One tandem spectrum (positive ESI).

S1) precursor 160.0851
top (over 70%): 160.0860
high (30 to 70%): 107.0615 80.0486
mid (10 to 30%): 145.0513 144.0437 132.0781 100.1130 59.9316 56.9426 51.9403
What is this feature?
No confident formula. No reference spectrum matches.

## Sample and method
Organism: Homo sapiens
Mass spectrometer: 6545 Q-TOF LC/MS
Study: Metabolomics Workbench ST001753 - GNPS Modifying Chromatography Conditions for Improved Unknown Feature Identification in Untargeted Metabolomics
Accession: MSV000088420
